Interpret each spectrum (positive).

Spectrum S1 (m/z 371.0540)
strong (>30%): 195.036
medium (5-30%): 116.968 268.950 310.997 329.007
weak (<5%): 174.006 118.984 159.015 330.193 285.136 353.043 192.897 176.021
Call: Likely metal adduct ion. RT 18.4 min.

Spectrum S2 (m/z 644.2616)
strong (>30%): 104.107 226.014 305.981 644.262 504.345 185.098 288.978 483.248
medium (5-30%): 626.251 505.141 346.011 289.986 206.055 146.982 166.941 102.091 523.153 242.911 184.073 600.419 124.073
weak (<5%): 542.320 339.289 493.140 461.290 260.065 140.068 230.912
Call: Precursor loses H2O to 626.251. Low-mass fragments fit 104.107 C5H14NO+, 102.091 C5H12NO+. RT 18.7 min.

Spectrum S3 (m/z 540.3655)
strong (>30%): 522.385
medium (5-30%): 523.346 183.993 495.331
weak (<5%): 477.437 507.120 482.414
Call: Composition C26H55NO8P+; not identified further. This scan alone may not settle the call. Some main peaks are unassigned, so the spectrum may be mixed. RT 18.9 min.

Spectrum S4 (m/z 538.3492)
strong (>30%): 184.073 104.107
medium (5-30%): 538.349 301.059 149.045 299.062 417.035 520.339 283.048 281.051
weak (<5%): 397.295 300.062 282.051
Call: Main product ions: 520.339 C26H51NO7P+, 184.073 C5H15NO4P+, 149.045 C5H9O5+, 104.107 C5H14NO+. Likely the lipid LPC 18:1;O (C26H52NO8P, [M+H]+). RT 19.0 min.

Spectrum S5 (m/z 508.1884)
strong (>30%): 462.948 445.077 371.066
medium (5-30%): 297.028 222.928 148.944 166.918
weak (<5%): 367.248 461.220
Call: Likely siloxane background ion. This scan alone may not settle the call. RT 19.1 min.

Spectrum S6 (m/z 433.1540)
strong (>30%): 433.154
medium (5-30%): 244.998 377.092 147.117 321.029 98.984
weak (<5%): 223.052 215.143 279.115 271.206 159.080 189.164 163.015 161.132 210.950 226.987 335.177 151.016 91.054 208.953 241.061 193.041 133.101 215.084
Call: Precursor loses C4H8 to 377.092. Low-mass fragments fit 161.132 C12H17+, 147.117 C11H15+. RT 19.2 min.

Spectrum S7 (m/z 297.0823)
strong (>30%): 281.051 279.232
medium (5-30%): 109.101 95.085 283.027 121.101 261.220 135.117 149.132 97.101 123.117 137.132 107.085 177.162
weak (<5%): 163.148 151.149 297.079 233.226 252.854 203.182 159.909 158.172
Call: Likely siloxane background ion. RT 19.3 min.

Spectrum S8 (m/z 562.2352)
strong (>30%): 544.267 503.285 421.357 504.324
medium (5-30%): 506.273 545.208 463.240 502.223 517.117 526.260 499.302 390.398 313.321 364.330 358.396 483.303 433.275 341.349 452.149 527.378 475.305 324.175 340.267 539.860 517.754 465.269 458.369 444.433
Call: Precursor loses NH3 to 545.208, HCl to 526.260. RT 19.4 min.

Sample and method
Organism: Mus musculus
Mass spectrometer: LTQ Orbitrap Velos
This injection: method: lipidomics LC-MS/MS positive mode, LTQ Orbitrap Velos; time: 2 days; material: lung
Project: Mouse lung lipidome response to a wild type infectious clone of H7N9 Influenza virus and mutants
